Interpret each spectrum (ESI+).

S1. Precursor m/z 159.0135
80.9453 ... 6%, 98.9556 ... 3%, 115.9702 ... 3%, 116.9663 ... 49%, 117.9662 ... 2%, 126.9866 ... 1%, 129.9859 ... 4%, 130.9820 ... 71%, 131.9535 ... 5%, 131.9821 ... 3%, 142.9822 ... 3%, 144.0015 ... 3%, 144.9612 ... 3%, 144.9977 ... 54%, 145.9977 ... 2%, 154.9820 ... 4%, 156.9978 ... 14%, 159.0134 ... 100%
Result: Reads as inorganic or metal-containing ion. Elutes at 0.0 min.

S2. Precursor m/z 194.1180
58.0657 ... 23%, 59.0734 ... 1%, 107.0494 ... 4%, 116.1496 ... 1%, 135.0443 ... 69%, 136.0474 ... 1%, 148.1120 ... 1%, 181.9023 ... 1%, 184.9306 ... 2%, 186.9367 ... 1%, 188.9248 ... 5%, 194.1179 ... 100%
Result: [M]+ of C11H16NO2; best candidate, uncertain: (4-carboxyphenyl)methyl-trimethylazanium, C[N+](C)(C)Cc1ccc(C(=O)O)cc1. Elutes at 0.1 min.
Chance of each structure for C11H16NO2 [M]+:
- (4-carboxyphenyl)methyl-trimethylazanium, C[N+](C)(C)Cc1ccc(C(=O)O)cc1 (0.57)
- (3-carboxyphenyl)methyl-trimethylazanium, C[N+](C)(C)Cc1cccc(C(=O)O)c1 (0.06)
- other (0.37)
Peak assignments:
- 194.1179 = C11H16NO2+ precursor
- 135.0443 = C8H7O2+ loss of C3H9N
- 107.0494 = C7H7O+ loss of C4H9NO
- 58.0657 = C3H8N+ loss of C8H8O2

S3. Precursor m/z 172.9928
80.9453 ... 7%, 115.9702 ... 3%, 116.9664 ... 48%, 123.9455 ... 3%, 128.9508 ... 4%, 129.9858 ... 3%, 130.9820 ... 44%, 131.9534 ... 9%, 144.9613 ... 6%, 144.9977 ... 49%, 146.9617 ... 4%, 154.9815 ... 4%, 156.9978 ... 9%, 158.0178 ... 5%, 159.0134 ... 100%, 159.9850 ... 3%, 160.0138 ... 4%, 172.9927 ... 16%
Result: Reads as inorganic or metal-containing ion. Elutes at 0.1 min.

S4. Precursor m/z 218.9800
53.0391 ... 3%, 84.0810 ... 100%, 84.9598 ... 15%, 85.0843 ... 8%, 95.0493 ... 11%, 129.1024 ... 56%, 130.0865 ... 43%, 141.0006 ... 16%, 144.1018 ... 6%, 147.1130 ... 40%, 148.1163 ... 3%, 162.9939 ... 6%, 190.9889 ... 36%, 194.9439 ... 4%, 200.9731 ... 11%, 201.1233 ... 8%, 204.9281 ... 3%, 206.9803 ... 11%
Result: Reads as inorganic or metal-containing ion. A better scan would help confirm this. Elutes at 0.2 min.

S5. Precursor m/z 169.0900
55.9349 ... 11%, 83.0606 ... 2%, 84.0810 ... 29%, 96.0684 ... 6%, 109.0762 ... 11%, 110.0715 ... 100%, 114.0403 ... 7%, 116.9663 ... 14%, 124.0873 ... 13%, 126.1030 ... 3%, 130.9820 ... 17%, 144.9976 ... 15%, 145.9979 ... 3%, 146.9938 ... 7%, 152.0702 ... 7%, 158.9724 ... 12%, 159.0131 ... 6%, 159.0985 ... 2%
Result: No confident match or formula. Elutes at 0.2 min.

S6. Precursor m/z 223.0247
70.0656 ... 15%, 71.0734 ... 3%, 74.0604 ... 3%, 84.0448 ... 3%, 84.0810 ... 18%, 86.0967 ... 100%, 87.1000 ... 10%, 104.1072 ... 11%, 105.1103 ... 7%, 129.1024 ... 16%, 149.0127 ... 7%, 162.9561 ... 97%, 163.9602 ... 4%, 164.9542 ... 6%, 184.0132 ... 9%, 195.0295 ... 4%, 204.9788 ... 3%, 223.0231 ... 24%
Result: No confident match or formula. Elutes at 0.2 min.

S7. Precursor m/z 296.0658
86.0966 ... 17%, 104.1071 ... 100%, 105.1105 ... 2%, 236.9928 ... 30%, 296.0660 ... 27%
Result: [M+K]+ of C8H20NO6P, probably Glycero-3-phosphocholine, C[N+](C)(C)CCOP(=O)([O-])OCC(O)CO. Likely class: Glycerophospholipids. Elutes at 0.2 min.
Chance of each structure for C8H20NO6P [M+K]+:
- Glycero-3-phosphocholine, C[N+](C)(C)CCOP(=O)([O-])OCC(O)CO (0.87)
- other (0.13)
Peak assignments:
- 296.0660 = C8H20KNO6P+ precursor
- 236.9928 = C5H11KO6P+ (piece *CCOP(=O)([O-])OCC(O)CO)
- 104.1071 = C5H14NO+ choline
- 86.0966 = C5H12N+

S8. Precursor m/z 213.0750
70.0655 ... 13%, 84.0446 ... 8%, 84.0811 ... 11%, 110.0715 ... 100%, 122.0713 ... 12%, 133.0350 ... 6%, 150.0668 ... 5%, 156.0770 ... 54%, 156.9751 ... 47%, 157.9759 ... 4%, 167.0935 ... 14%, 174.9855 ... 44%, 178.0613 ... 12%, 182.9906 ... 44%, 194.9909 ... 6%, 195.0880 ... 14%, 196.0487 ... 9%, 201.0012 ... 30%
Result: C6H14KN4O2+; most likely C6H14N4O2 as [M+K]+. No structure assigned. Likely class: Carboxylic acids and derivatives. Elutes at 0.3 min.
Chance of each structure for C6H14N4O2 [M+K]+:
- Arginine, NC(N)=NCCCC(N)C(=O)O (0.42)
- other (0.58)
Peak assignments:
- 196.0487 = C6H11KN3O2+ loss of NH3
- 156.0770 = C6H10N3O2+ loss of H4KN
- 122.0713 = C6H8N3+ loss of H6KNO2
- 110.0715 = C5H8N3+ loss of CH6KNO2
- 84.0811 = C5H10N+ loss of CH4KN3O2
- 84.0446 = C4H6NO+ loss of C2H8KN3O
- 70.0655 = C4H8N+ loss of C2H6KN3O2

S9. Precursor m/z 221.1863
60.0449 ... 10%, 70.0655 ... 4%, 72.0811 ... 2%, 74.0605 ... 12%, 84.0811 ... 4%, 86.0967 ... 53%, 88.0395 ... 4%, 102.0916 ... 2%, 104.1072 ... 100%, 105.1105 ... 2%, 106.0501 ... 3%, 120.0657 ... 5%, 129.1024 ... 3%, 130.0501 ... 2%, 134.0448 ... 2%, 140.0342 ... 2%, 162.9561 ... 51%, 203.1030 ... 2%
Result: Fragments with one fitting formula: 120.0657 C4H10NO3+, 104.1072 C5H14NO+, 86.0967 C5H12N+, 74.0605 C3H8NO+, 60.0449 C2H6NO+. Elutes at 0.3 min.

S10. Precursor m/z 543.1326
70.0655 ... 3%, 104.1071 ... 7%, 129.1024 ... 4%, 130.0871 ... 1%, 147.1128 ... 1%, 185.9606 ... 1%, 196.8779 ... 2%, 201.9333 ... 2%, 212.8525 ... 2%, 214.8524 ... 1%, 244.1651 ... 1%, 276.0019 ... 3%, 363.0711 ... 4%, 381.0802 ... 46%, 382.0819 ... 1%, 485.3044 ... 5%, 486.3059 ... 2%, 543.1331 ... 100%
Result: C21H28NaO15+; most likely C21H28O15 as [M+Na]+. No structure assigned. A better scan would help confirm this. Elutes at 0.3 min.
Peak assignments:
- 543.1331 = C21H28NaO15+ precursor
- 381.0802 = C15H18NaO10+ loss of C6H10O5

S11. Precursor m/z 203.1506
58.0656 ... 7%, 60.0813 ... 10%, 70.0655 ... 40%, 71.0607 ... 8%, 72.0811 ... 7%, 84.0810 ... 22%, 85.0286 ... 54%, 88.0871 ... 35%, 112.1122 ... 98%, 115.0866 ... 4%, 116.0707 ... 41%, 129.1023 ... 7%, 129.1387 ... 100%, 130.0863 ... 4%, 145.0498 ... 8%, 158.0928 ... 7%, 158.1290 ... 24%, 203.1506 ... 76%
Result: C8H19N4O2+; most likely C8H18N4O2 as [M+H]+. No structure assigned. Likely class: Carboxylic acids and derivatives. Elutes at 0.3 min.
Chance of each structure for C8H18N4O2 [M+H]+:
- Symmetric dimethylarginine, CN=C(NC)NCCCC(N)C(=O)O (0.23)
- other (0.77)
Peak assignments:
- 203.1506 = C8H19N4O2+ precursor
- 158.1290 = C7H16N3O+ loss of CH3NO
- 158.0928 = C6H12N3O2+ loss of C2H7N
- 130.0863 = C6H12NO2+ loss of C2H7N3
- 129.1387 = C7H17N2+ loss of CH2N2O2
- 129.1023 = C6H13N2O+ loss of C2H6N2O
- 116.0707 = C5H10NO2+ loss of C3H9N3
- 112.1122 = C7H14N+ loss of CH5N3O2
- 88.0871 = C3H10N3+ loss of C5H9NO2
- 85.0286 = C4H5O2+ loss of C4H14N4
- 84.0810 = C5H10N+ loss of C3H9N3O2
- 72.0811 = C4H10N+ loss of C4H9N3O2
- 71.0607 = C3H7N2+ loss of C5H12N2O2
- 70.0655 = C4H8N+ loss of C4H11N3O2
- 60.0813 = C3H10N+ loss of C5H9N3O2
- 58.0656 = C3H8N+ loss of C5H11N3O2

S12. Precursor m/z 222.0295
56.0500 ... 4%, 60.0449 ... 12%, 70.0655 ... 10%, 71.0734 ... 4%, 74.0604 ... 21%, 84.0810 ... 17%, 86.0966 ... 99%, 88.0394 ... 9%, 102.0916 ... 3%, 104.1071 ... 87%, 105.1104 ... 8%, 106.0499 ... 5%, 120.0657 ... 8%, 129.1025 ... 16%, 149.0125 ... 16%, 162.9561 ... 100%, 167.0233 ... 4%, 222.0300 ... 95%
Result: [M+K]+ of C5H14NO4P, probably Phosphocholine, C[N+](C)(C)CCOP(=O)([O-])O. Elutes at 0.3 min.
Chance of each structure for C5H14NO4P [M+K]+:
- Phosphocholine, C[N+](C)(C)CCOP(=O)([O-])O (0.84)
- other (0.16)
Peak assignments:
- 222.0300 = C5H14KNO4P+ precursor
- 162.9561 = C2H5KO4P+ loss of C3H9N
- 104.1071 = C5H14NO+ choline
- 86.0966 = C5H12N+ loss of H2KO4P
- 84.0810 = C5H10N+ loss of H4KO4P
- 74.0604 = C3H8NO+ loss of C2H6KO3P
- 70.0655 = C4H8N+ loss of CH6KO4P
- 60.0449 = C2H6NO+ loss of C3H8KO3P

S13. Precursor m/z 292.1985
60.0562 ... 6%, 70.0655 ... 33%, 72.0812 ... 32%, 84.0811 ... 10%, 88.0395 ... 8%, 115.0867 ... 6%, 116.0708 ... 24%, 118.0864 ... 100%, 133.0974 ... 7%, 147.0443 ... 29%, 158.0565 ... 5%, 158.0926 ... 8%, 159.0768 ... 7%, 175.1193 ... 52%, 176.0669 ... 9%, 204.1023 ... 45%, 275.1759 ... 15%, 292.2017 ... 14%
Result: Fragments with one fitting formula: 159.0768 C6H11N2O3+, 158.0926 C6H12N3O2+, 133.0974 C5H13N2O2+, 118.0864 C5H12NO2+, 116.0708 C5H10NO2+, 115.0867 C5H11N2O+, 88.0395 C3H6NO2+, 84.0811 C5H10N+, 72.0812 C4H10N+, 70.0655 C4H8N+. Elutes at 0.3 min.

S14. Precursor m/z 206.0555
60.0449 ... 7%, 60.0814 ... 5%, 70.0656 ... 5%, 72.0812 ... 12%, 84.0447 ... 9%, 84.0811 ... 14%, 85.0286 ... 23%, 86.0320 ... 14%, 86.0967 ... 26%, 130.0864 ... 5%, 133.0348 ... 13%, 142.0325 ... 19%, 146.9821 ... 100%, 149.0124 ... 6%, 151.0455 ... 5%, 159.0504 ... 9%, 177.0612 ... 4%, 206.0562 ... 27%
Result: [M+Na]+ of C5H14NO4P; best candidate, uncertain: Phosphocholine, C[N+](C)(C)CCOP(=O)([O-])O. Elutes at 0.3 min.
Chance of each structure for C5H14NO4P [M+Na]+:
- Phosphocholine, C[N+](C)(C)CCOP(=O)([O-])O (0.58)
- other (0.42)
Peak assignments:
- 206.0562 = C5H14NNaO4P+ precursor
- 146.9821 = C2H5NaO4P+ loss of C3H9N
- 86.0967 = C5H12N+ loss of H2NaO4P
- 84.0811 = C5H10N+ loss of H4NaO4P
- 84.0447 = C4H6NO+ loss of CH8NaO3P
- 72.0812 = C4H10N+ loss of CH4NaO4P
- 70.0656 = C4H8N+ loss of CH6NaO4P
- 60.0814 = C3H10N+ loss of C2H4NaO4P
- 60.0449 = C2H6NO+ loss of C3H8NaO3P

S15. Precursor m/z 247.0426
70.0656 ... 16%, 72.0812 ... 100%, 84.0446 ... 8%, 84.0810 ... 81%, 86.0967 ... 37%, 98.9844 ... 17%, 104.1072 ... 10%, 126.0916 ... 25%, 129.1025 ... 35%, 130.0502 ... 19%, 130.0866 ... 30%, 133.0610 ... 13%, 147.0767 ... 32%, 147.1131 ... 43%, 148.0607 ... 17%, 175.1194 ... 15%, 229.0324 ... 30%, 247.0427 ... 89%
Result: Mass differences fit H2O to 229.0324. Fragments with one fitting formula: 84.0446 C4H6NO+. Elutes at 0.3 min.

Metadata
Sample origin: Mus musculus
Acquired on: Q Exactive
Material: duodenum
Method: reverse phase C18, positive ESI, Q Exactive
Extract: methanol-water (1:1)
Data set: ABX 3D Mouse Plates 1-16
Accession: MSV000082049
